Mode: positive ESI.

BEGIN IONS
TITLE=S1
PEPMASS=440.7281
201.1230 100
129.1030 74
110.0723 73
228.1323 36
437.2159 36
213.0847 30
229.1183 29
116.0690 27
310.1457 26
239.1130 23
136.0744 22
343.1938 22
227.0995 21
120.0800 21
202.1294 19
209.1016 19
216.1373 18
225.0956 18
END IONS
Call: Low-mass fragments fit 129.1030 C6H13N2O+, 120.0800 C8H10N+. Often a marker: 120.0800 (phenylalanine immonium); isomers are possible. Retention time: 180 s.

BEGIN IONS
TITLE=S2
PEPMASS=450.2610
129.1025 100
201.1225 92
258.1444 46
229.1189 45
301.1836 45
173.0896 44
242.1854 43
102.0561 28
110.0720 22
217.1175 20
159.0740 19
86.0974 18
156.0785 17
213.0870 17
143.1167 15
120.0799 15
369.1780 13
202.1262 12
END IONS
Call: Best ion formula, uncertain: C28H36NO4+. The call may need more than this one scan. Much of the strong signal is not assigned to this ion. Retention time: 179 s.

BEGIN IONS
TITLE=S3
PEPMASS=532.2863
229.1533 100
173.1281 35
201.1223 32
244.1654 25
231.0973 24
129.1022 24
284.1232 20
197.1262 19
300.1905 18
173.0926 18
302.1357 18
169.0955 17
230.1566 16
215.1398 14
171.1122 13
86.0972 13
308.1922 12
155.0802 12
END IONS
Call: Low-mass fragments fit 129.1022 C6H13N2O+, 86.0972 C5H12N+. Retention time: 181 s.

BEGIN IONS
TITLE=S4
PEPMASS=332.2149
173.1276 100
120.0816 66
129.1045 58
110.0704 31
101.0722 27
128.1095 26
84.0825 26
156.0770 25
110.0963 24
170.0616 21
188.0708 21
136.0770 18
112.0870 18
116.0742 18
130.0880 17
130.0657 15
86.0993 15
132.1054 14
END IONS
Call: Ion C15H30N3O5+, likely [M+H]+ of C15H29N3O5; structure open. A better scan would help confirm this. (p = 0.82). Retention time: 175 s.
Structure candidates for C15H29N3O5 [M+H]+, most likely first: Thr-Val-Leu, CC(C)CC(NC(=O)C(NC(=O)C(N)C(C)O)C(C)C)C(=O)O (11%) | Thr-Val-Ile, CCC(C)C(NC(=O)C(NC(=O)C(N)C(C)O)C(C)C)C(=O)O (6%) | none of these (83%)
Peak assignments: 173.1276 C8H17N2O2+ | 156.0770 C6H10N3O2+ | 130.0657 C9H8N+ | 120.0816 C8H10N+ | 112.0870 C5H10N3+ | 110.0963 C7H12N+ | 110.0704 C5H8N3+

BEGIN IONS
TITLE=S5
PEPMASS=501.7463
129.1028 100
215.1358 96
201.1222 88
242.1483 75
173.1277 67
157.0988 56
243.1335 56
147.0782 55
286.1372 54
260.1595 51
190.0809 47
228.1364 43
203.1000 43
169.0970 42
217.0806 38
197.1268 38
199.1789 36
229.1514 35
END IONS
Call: Low-mass fragments fit 129.1028 C6H13N2O+. Retention time: 177 s.

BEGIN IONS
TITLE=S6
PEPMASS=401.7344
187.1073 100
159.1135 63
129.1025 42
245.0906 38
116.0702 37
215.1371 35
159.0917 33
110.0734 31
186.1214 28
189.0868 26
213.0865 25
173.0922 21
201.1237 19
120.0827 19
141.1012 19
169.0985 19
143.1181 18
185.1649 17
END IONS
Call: Low-mass fragments fit 173.0922 C7H13N2O3+, 159.0917 C10H11N2+, 143.1181 C7H15N2O+, 129.1025 C6H13N2O+, 116.0702 C5H10NO2+. Often a marker: 159.0917 (tryptophan immonium); isomers are possible. Retention time: 178 s.

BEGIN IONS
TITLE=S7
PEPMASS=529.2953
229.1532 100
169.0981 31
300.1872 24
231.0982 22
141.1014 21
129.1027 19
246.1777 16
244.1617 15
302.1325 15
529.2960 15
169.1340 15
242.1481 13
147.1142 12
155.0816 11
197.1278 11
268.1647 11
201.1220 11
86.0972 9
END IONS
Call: Low-mass fragments fit 169.1340 C9H17N2O+, 155.0816 C7H11N2O2+, 129.1027 C6H13N2O+, 86.0972 C5H12N+. Retention time: 181 s.

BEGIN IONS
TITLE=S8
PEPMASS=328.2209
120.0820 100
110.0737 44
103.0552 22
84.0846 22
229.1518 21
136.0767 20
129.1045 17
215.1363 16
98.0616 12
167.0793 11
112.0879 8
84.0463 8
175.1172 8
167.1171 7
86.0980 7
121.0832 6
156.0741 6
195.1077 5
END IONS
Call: Best ion formula, uncertain: C16H30N3O4+. A better scan would help confirm this. Retention time: 178 s.

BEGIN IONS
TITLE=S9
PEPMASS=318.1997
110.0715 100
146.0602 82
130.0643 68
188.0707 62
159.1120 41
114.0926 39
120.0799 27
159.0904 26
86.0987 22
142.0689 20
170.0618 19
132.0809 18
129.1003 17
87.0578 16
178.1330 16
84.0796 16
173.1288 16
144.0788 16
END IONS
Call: Ion C14H28N3O5+, likely [M+H]+ of C14H27N3O5; structure open. A better scan would help confirm this. (p = 0.84). Retention time: 176 s.
Peak assignments: 173.1288 C8H17N2O2+ | 159.1120 C7H15N2O2+ | 146.0602 C9H8NO+ | 132.0809 C9H10N+ | 130.0643 C9H8N+ | 120.0799 C8H10N+ | 110.0715 C5H8N3+

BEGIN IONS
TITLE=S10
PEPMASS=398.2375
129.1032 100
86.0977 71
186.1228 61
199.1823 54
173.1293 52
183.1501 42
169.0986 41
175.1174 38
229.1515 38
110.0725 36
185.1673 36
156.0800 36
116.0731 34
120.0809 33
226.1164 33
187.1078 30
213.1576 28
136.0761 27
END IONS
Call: Low-mass fragments fit 136.0761 C8H10NO+, 120.0809 C8H10N+. Often a marker: 136.0761 (tyrosine immonium), 120.0809 (phenylalanine immonium); isomers are possible. Retention time: 177 s.

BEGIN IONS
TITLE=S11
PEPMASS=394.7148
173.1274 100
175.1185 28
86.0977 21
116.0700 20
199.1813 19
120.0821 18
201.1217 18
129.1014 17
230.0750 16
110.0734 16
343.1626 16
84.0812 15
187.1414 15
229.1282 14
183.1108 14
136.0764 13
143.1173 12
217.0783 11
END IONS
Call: Low-mass fragments fit 136.0764 C8H10NO+, 116.0700 C5H10NO2+, 84.0812 C5H10N+. Retention time: 176 s.

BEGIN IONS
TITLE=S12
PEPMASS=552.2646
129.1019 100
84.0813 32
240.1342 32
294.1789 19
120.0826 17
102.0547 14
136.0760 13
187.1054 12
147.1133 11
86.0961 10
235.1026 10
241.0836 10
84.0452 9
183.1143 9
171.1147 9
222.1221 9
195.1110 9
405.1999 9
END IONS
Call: Low-mass fragments fit 147.1133 C6H15N2O2+, 136.0760 C8H10NO+, 102.0547 C4H8NO2+, 86.0961 C5H12N+, 84.0813 C5H10N+, 84.0452 C4H6NO+. Often a marker: 84.0813 (lysine or pipecolate immonium); isomers are possible. Retention time: 180 s.

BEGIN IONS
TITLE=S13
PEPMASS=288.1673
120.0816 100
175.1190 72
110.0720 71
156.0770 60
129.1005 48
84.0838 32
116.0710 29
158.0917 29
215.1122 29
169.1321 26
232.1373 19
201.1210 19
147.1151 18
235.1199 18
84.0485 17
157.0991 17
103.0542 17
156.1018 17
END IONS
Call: Low-mass fragments fit 156.0770 C6H10N3O2+, 120.0816 C8H10N+, 116.0710 C5H10NO2+, 103.0542 C8H7+. Often a marker: 120.0816 (phenylalanine immonium); isomers are possible. Retention time: 173 s.

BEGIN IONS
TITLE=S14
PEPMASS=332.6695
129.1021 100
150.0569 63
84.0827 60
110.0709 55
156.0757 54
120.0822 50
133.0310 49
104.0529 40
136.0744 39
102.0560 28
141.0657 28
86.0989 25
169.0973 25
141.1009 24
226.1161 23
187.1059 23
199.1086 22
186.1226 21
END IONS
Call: Low-mass fragments fit 110.0709 C5H8N3+. Often a marker: 110.0709 (histidine immonium); isomers are possible. Retention time: 170 s.

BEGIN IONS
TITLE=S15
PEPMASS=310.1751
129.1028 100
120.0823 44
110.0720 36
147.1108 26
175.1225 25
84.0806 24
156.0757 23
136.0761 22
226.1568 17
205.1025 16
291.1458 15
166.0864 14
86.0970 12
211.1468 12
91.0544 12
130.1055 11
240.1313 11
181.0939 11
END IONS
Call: Low-mass fragments fit 136.0761 C8H10NO+, 129.1028 C6H13N2O+, 91.0544 C7H7+, 86.0970 C5H12N+, 84.0806 C5H10N+. Often a marker: 136.0761 (tyrosine immonium), 84.0806 (lysine or pipecolate immonium); isomers are possible. Retention time: 179 s.

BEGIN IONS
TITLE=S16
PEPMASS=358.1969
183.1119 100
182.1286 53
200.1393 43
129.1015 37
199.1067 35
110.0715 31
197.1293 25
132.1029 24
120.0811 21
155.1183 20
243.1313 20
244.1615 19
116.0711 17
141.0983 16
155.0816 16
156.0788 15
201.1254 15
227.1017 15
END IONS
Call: Low-mass fragments fit 155.1183 C8H15N2O+, 155.0816 C7H11N2O2+, 120.0811 C8H10N+, 116.0711 C5H10NO2+. Often a marker: 120.0811 (phenylalanine immonium); isomers are possible. Retention time: 173 s.

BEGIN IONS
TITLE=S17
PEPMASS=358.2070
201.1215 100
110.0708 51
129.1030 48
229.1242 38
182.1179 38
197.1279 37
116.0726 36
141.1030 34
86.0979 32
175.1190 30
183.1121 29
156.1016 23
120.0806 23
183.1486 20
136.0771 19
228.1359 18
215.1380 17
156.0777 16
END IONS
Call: Low-mass fragments fit 141.1030 C7H13N2O+, 129.1030 C6H13N2O+, 120.0806 C8H10N+, 110.0708 C5H8N3+. Often a marker: 120.0806 (phenylalanine immonium), 110.0708 (histidine immonium); isomers are possible. Tentative formulas, best first: C15H28N5O5+ (80% of fragment height). Retention time: 181 s.

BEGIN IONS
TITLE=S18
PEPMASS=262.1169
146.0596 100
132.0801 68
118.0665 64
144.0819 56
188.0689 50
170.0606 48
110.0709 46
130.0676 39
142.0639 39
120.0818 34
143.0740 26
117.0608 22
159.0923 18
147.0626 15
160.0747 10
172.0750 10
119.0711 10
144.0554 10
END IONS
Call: Ion C13H16N3O3+, likely [M+H]+ of C13H15N3O3; structure open. A better scan would help confirm this. (p = 0.82). Retention time: 170 s.
Structure candidates for C13H15N3O3 [M+H]+, most likely first: Glycyl-tryptophan, NCC(=O)NC(Cc1c[nH]c2ccccc12)C(=O)O (33%) | 3-(1H-indol-3-yl)-2-(methylcarbamoylamino)propanoic acid, CNC(=O)NC(Cc1c[nH]c2ccccc12)C(=O)O (3%) | Trp-gly, NC(Cc1c[nH]c2ccccc12)C(=O)NCC(=O)O (3%) | none of these (61%)
Peak assignments: 172.0750 C11H10NO+ loss of C2H6N2O2 | 170.0606 C11H8NO+ loss of C2H8N2O2 | 159.0923 C10H11N2+ | 146.0596 C9H8NO+ | 144.0554 C8H6N3+ | 143.0740 C10H9N+• | 132.0801 C9H10N+ | 120.0818 C8H10N+ | 110.0709 C5H8N3+

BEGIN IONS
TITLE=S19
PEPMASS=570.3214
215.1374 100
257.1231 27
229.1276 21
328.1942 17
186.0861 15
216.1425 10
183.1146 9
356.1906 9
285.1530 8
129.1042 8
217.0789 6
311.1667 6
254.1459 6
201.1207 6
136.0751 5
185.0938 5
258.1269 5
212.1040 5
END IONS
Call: Ion C25H44N7O8+, likely [M+H]+ of C25H43N7O8; structure open. (p = 0.71). Retention time: 173 s.
Peak assignments: 328.1942 C9H26N7O6+ | 311.1667 C9H23N6O6+ | 257.1231 C9H21O8+ | 254.1459 C7H20N5O5+ | 229.1276 C7H15N7O2+• | 212.1040 C9H14N3O3+ | 136.0751 C8H10NO+

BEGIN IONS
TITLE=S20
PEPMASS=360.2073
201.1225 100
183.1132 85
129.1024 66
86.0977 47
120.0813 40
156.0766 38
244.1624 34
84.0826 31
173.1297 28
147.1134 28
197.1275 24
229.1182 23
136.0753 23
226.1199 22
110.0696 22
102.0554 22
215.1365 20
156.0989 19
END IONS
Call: Low-mass fragments fit 156.0766 C6H10N3O2+, 129.1024 C6H13N2O+, 120.0813 C8H10N+, 102.0554 C4H8NO2+. Often a marker: 120.0813 (phenylalanine immonium); isomers are possible. Retention time: 177 s.

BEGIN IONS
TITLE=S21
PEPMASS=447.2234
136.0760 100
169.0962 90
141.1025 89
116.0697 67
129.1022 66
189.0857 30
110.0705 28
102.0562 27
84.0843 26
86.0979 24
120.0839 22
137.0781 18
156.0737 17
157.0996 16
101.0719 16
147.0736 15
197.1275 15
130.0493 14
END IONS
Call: Low-mass fragments fit 141.1025 C7H13N2O+, 136.0760 C8H10NO+, 130.0493 C5H8NO3+. Often a marker: 136.0760 (tyrosine immonium); isomers are possible. Retention time: 174 s.

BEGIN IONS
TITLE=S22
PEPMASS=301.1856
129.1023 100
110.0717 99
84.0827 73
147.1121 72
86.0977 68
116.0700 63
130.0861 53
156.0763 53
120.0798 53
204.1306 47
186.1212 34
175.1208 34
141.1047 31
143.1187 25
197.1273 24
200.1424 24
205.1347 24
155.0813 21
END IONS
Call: Low-mass fragments fit 156.0763 C6H10N3O2+, 147.1121 C6H15N2O2+, 143.1187 C7H15N2O+, 129.1023 C6H13N2O+, 116.0700 C5H10NO2+. Retention time: 170 s.

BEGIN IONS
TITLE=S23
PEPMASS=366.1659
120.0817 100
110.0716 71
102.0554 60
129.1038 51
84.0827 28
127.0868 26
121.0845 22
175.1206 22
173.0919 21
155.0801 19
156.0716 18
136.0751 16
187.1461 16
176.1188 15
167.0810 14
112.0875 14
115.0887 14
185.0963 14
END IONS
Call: Ion C17H24N3O6+, likely [M+H]+ of C17H23N3O6; structure open. A better scan would help confirm this. (p = 0.87). Retention time: 171 s.
Structure candidates for C17H23N3O6 [M+H]+, most likely first: Glu-Ala-Phe, CC(NC(=O)C(N)CCC(=O)O)C(=O)NC(Cc1ccccc1)C(=O)O (16%) | Ala-Glu-Phe, CC(N)C(=O)NC(CCC(=O)O)C(=O)NC(Cc1ccccc1)C(=O)O (8%) | none of these (76%)
Peak assignments: 185.0963 C13H13O+ | 176.1188 C10H14N3+ | 173.0919 C7H13N2O3+ | 167.0810 C8H11N2O2+ | 136.0751 C8H10NO+ | 127.0868 C6H11N2O+ | 120.0817 C8H10N+ | 112.0875 C5H10N3+ | 110.0716 C5H8N3+ | 102.0554 C4H8NO2+

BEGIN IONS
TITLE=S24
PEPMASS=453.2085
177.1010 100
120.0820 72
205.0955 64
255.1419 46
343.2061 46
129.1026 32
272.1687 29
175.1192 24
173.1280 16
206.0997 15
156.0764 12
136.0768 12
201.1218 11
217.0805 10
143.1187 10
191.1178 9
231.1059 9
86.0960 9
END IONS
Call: Low-mass fragments fit 156.0764 C6H10N3O2+, 143.1187 C7H15N2O+, 129.1026 C6H13N2O+, 86.0960 C5H12N+. Retention time: 170 s.

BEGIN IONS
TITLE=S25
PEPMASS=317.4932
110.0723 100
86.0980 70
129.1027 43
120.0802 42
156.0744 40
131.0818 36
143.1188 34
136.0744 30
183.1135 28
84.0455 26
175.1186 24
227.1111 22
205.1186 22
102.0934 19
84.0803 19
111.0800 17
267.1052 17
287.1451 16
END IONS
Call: Low-mass fragments fit 84.0803 C5H10N+. Often a marker: 84.0803 (lysine or pipecolate immonium); isomers are possible. Retention time: 179 s.

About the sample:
Organism: Mus musculus
Acquired on: maXis 4G
Material: duodenum
Extract: methanol-water (7:3)
Treatment: vehicle
Data set: Bile acids gavage experiment
